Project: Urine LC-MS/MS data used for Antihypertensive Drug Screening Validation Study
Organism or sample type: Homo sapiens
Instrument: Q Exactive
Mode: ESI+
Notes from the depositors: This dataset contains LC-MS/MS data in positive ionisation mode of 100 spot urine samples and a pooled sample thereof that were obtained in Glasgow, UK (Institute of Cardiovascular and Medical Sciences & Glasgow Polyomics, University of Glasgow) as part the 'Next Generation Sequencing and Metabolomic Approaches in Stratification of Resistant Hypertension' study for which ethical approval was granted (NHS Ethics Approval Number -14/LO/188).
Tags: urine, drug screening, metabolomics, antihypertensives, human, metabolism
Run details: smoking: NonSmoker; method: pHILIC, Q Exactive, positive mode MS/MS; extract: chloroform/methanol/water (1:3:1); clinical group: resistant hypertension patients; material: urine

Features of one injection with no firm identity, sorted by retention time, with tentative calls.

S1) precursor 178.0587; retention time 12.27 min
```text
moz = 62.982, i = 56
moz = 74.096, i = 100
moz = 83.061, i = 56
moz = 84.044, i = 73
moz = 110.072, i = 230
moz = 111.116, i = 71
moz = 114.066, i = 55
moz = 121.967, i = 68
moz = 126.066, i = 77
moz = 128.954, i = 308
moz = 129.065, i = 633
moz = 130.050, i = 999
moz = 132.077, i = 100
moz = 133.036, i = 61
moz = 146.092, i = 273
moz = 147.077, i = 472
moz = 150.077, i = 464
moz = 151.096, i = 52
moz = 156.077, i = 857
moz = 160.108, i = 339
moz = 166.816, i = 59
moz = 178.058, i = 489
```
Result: Low-mass fragments fit 130.050 C5H8NO3+, 126.066 C5H8N3O+, 110.072 C5H8N3+, 84.044 C4H6NO+, 83.061 C4H7N2+. No formula scored well. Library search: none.

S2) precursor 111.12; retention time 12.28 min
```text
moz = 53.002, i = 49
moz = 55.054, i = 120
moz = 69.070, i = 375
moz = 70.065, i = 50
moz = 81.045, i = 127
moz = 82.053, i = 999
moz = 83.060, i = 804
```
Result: No formula scored well. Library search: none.

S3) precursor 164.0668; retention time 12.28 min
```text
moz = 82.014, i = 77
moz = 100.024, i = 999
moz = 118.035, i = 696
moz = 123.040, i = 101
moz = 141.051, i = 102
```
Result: Likely magnesium adduct ion: MgC6H10N3O+. Confidence 0.56.
